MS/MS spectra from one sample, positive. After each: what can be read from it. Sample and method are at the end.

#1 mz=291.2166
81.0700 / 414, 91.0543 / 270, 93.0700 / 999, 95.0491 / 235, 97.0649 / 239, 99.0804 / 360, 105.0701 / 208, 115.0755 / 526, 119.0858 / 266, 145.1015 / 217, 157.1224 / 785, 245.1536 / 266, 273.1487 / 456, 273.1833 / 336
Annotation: Best ion formula, uncertain: C15H31O5+. A better scan would help confirm this. Retention time: 7.6 min.

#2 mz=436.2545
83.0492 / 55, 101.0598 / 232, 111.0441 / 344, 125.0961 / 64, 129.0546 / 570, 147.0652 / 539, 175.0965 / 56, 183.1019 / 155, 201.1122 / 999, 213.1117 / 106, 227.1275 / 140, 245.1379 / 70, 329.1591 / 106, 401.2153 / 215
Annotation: Fragments: 201.1122 C10H17O4+, 129.0546 C6H9O3+. [M+NH4]+ of C20H34O9; best candidate, uncertain: (AA-BD)2 linear, O=C(O)CCCCC(=O)OCCCCOC(=O)CCCCC(=O)OCCCCO. Retention time: 7.6 min.
Chance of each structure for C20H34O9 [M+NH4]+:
- (AA-BD)2 linear, O=C(O)CCCCC(=O)OCCCCOC(=O)CCCCC(=O)OCCCCO 0.60
- other 0.40

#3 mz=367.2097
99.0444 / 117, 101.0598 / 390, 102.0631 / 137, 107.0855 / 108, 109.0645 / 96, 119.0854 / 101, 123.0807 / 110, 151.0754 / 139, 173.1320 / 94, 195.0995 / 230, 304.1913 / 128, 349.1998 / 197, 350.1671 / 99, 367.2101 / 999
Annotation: Best ion formula, uncertain: C18H32NaO6+. A better scan would help confirm this. Retention time: 7.6 min.

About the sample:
Source given for the study: environmental samples
Acquired on: Q Exactive
Study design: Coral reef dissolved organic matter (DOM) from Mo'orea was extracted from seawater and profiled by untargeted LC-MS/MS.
Setting: coral reef, Mo'orea
Method: Q Exactive LC-MS/MS, PPL extract
Material: seawater DOM (PPL extract)
Data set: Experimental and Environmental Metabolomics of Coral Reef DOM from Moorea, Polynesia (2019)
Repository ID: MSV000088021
